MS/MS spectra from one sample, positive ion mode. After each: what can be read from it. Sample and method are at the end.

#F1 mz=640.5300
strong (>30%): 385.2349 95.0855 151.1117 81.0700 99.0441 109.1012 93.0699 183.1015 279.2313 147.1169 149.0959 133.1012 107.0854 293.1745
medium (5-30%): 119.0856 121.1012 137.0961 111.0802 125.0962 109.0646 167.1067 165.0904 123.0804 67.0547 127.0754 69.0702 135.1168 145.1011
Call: Ranked ion formulas (unconfirmed): C41H70NO4+ (100% of fragment height). The first would be C41H66O4 as [M+NH4]+. Under C41H70NO4+: peaks explained: 385.2349 C24H33O4+, 293.1745 C17H25O4+, 279.2313 C18H31O2+, 183.1015 C10H15O3+, 167.1067 C10H15O2+, 165.0904 C10H13O2+, 151.1117 C10H15O+, 149.0959 C10H13O+, 137.0961 C9H13O+, 127.0754 C7H11O2+, 119.0856 C9H11+, 111.0802 C7H11O+, 109.1012 C8H13+, 109.0646 C7H9O+, 107.0854 C8H11+, 99.0441 C5H7O2+, 95.0855 C7H11+, 93.0699 C7H9+, 81.0700 C6H9+, 69.0702 C5H9+, 67.0547 C5H7+. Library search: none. Retention time: 394 s.

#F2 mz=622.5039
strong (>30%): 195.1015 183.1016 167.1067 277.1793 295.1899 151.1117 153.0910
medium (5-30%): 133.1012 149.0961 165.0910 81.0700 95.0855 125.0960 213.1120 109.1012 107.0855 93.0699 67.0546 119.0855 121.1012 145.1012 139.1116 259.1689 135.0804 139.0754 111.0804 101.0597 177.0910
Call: Ranked ion formulas (unconfirmed): C37H68NO6+ (100% of fragment height). The first would be C37H64O6 as [M+NH4]+. Under C37H68NO6+: fragment formulas: 295.1899 C17H27O4+, 277.1793 C17H25O3+, 259.1689 C17H23O2+, 213.1120 C11H17O4+, 195.1015 C11H15O3+, 183.1016 C10H15O3+, 177.0910 C11H13O2+, 167.1067 C10H15O2+, 165.0910 C10H13O2+, 153.0910 C9H13O2+, 151.1117 C10H15O+, 149.0961 C10H13O+, 139.1116 C9H15O+, 139.0754 C8H11O2+, 135.0804 C9H11O+, 119.0855 C9H11+, 111.0804 C7H11O+, 109.1012 C8H13+, 107.0855 C8H11+, 101.0597 C5H9O2+, 95.0855 C7H11+, 93.0699 C7H9+, 81.0700 C6H9+, 67.0546 C5H7+. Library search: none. Retention time: 394 s.

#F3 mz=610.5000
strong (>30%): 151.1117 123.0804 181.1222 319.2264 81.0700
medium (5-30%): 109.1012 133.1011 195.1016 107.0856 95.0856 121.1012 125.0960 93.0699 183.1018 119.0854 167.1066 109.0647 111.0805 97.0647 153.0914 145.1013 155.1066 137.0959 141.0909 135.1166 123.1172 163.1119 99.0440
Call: Small ions: 123.1172 C9H15+, 119.0854 C9H11+, 109.1012 C8H13+, 107.0856 C8H11+, 95.0856 C7H11+, 93.0699 C7H9+, 81.0700 C6H9+. Ranked ion formulas (unconfirmed): C36H68NO6+ (100% of fragment height). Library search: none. Retention time: 394 s.

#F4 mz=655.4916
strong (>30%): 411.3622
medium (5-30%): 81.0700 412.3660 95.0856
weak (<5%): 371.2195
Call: Small ions: 95.0856 C7H11+, 81.0700 C6H9+. No formula scored well. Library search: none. Retention time: 394 s.

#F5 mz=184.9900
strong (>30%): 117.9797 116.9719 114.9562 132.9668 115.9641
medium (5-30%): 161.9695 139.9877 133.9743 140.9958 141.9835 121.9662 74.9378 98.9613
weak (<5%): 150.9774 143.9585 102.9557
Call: Likely inorganic or metal-containing ion. Retention time: 395 s.

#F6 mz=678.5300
strong (>30%): 153.0910 [C9H13O2+] 361.2368 [C22H33O4+] 297.1691 [C16H25O5+] 151.1117 [C10H15O+] 209.1169 [C12H17O3+] 267.1589 [C15H23O4+] 183.1018 [C10H15O3+] 107.0856 [C8H11+] 141.0907 [C8H13O2+] 133.1012 95.0856 [C7H11+] 81.0700 [C6H9+] 139.0755 [C8H11O2+] 93.0699 [C7H9+] 279.1582 [C16H23O4+] 145.1012 109.0649 [C7H9O+] 119.0855 [C9H11+] 125.0960 99.0441 [C5H7O2+] 121.1013 101.0708 109.1013 [C8H13+] 111.0804 [C7H11O+] 159.1169 [C12H15+] 223.1324 [C13H19O3+]
medium (5-30%): 379.2470 [C22H35O5+] 147.1170
Call: Best ion formula, uncertain: C40H72NO7+. Retention time: 395 s.

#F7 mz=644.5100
strong (>30%): 227.1278 [C12H19O4+] 57.0704 [C4H9+] 371.2428 [C20H35O6+] 125.0960 439.3787 [C27H51O4+] 97.1012 [C7H13+] 189.1119 [C9H17O4+] 483.3695 [C28H51O6+] 81.0700 [C6H9+] 95.0855 [C7H11+] 109.1012 [C8H13+]
medium (5-30%): 127.1116 [C8H15O+] 83.0856 [C6H11+] 71.0859 [C5H11+] 107.0857 [C8H11+] 67.0546 [C5H7+] 69.0703 [C5H9+] 361.1979 387.2450 85.1012 [C6H13+] 93.0699 [C7H9+] 121.1011 55.0548 [C4H7+] 119.0857 [C9H11+] 123.1168 [C9H15+] 239.2363 [C16H31O+] 111.0806 [C7H11O+] 181.1223 [C11H17O2+]
Call: C36H70NO8+; most likely C36H66O8 as [M+NH4]+. No structure assigned. Class: Glycerolipids. Retention time: 395 s.

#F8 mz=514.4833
strong (>30%): 496.4723 [C31H62NO3+] 242.2478 [C15H32NO+] 224.2374 [C15H30N+]
medium (5-30%): 60.0448 [C2H6NO+] 95.0854 [C7H11+] 81.0701 [C6H9+] 272.2584 [C16H34NO2+] 69.0702 [C5H9+] 83.0857 [C6H11+] 67.0546 [C5H7+] 497.4758 109.1011 [C8H13+] 212.2372 [C14H30N+] 97.1013 [C7H13+] 478.4621 [C31H60NO2+] 70.0655 [C4H8N+] 55.0547 [C4H7+] 57.0703 [C4H9+]
Call: A weak lead: Cer 31:0;O3, C31H63NO4, [M+H]+. Retention time: 395 s.

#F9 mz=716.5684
strong (>30%): 264.2682 [C18H34N+]
medium (5-30%): 252.2680 [C17H34N+] 95.0856 [C7H11+] 431.2785 81.0700 [C6H9+] 125.0958 109.1012 [C8H13+] 518.4930 [C34H64NO2+] 107.0855 [C8H11+] 97.1012 [C7H13+] 265.2727 59.0496 [C3H7O+] 74.0968 [C4H12N+] 282.2787 [C18H36NO+] 83.0857 [C6H11+] 57.0704 [C4H9+] 67.0545 [C5H7+] 71.0858 [C5H11+] 55.0548 [C4H7+] 135.1166 121.1012 189.1117 [C9H17O4+] 432.2800 536.5023 [C34H66NO3+]
weak (<5%): 369.2268 [C20H33O6+] 369.3380 [C23H45O3+] 93.0697 [C7H9+] 69.0702 [C5H9+]
Call: A weak lead: HexCer 34:1;O3, C40H77NO9, [M+H]+. Retention time: 395 s.

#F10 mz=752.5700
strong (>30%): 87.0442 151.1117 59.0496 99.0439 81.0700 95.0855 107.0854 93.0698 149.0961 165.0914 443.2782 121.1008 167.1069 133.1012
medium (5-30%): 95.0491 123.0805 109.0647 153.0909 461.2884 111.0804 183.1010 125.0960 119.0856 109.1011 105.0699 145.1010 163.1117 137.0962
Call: Small ions: 119.0856 C9H11+, 109.1011 C8H13+, 107.0854 C8H11+, 105.0699 C8H9+, 95.0855 C7H11+, 93.0698 C7H9+, 87.0442 C4H7O2+, 81.0700 C6H9+, 59.0496 C3H7O+. No formula scored well. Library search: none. Retention time: 396 s.

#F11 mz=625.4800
strong (>30%): 181.1223 [C11H17O2+] 137.0961 [C9H13O+] 111.0440 [C6H7O2+] 95.0855 [C7H11+] 163.1118 [C11H15O+] 301.1793 183.1016 [C10H15O3+]
medium (5-30%): 625.4818 [C38H66NaO5+ (precursor)] 93.0699 [C7H9+] 81.0701 [C6H9+] 151.1118 [C10H15O+] 107.0855 [C8H11+] 195.1012 [C11H15O3+] 135.1168 145.1012 111.0804 [C7H11O+] 109.1012 [C8H13+] 155.1068 [C9H15O2+] 133.1012 119.0855 [C9H11+] 165.0910 [C10H13O2+] 167.1066 [C10H15O2+] 149.0960 [C10H13O+] 231.1018 [C14H15O3+] 125.0598 [C7H9O2+] 99.0439 [C5H7O2+] 135.0804 [C9H11O+] 109.0647 [C7H9O+]
Call: Best ion formula, uncertain: C38H66NaO5+. This ion alone may not settle the call. Retention time: 396 s.

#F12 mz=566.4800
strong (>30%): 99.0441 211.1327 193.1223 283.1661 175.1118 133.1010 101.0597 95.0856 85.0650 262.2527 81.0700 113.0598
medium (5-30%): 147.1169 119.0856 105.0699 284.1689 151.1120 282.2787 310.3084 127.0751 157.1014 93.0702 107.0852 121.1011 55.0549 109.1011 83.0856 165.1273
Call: Small ions: 157.1014 C12H13+, 119.0856 C9H11+, 109.1011 C8H13+, 107.0852 C8H11+, 105.0699 C8H9+, 95.0856 C7H11+, 93.0702 C7H9+, 83.0856 C6H11+, 81.0700 C6H9+, 55.0549 C4H7+. No formula scored well. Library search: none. Retention time: 397 s.

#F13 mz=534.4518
strong (>30%): 147.1168 119.0856 [C9H11+] 105.0699 [C8H9+] 261.1846 [C17H25O2+] 121.1012 107.0856 [C8H11+] 145.1012
medium (5-30%): 81.0701 [C6H9+] 95.0856 [C7H11+] 169.1013 [C13H13+] 99.0441 [C5H7O2+] 201.1638 [C15H21+] 225.1636 [C17H21+] 159.1169 [C12H15+] 243.1742 [C17H23O+] 93.0699 [C7H9+] 109.1012 [C8H13+] 183.1168 [C14H15+] 133.1011 101.0597 [C5H9O2+] 161.1326 [C12H17+] 167.1067 [C10H15O2+] 55.0548 [C4H7+] 197.1325 [C15H17+] 143.0855 [C11H11+] 187.1117 [C13H15O+] 157.1011 [C12H13+] 173.1325 [C13H17+]
Call: C33H60NO4+; most likely C33H56O4 as [M+NH4]+. No structure assigned. Retention time: 397 s.

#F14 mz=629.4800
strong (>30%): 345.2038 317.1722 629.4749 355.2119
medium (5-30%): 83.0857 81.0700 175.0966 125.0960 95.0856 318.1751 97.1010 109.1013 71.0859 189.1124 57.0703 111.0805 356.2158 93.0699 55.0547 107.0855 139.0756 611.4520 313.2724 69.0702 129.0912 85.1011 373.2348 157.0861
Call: Small ions: 109.1013 C8H13+, 107.0855 C8H11+, 97.1010 C7H13+, 95.0856 C7H11+, 93.0699 C7H9+, 85.1011 C6H13+, 83.0857 C6H11+, 81.0700 C6H9+, 71.0859 C5H11+, 69.0702 C5H9+, 57.0703 C4H9+, 55.0547 C4H7+. No formula scored well. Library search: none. Retention time: 398 s.

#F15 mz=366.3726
strong (>30%): 366.3736 [C24H48NO+ (precursor)] 97.1012 [C7H13+] 83.0857 [C6H11+] 69.0703 [C5H9+] 57.0704 [C4H9+] 95.0855 [C7H11+] 81.0700 [C6H9+] 349.3463 [C24H45O+] 71.0858 [C5H11+] 111.1168 [C8H15+] 331.3352 [C24H43+] 109.1013 [C8H13+] 135.1169
medium (5-30%): 121.1011 149.1326 [C11H17+] 85.1013 [C6H13+] 55.0548 [C4H7+] 111.0804 [C7H11O+] 123.1167 [C9H15+] 114.0913 [C6H12NO+] 93.0700 [C7H9+] 67.0546 [C5H7+] 100.0757 [C5H10NO+] 97.0649 [C6H9O+] 128.1068 [C7H14NO+] 107.0856 [C8H11+] 125.0961 125.1326 [C9H17+]
Call: C24H48NO+; most likely C24H47NO as [M+H]+. No structure assigned. Class: Fatty Acyls. Retention time: 398 s.

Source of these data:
Species: Homo sapiens
Mass spectrometer: Q Exactive
Sample: clinical group: healthy; method: C18 positive ESI, Q Exactive; material: feces; extract: ethanol-water (9:1)
Dataset: Amerindians UrbanizationGradient
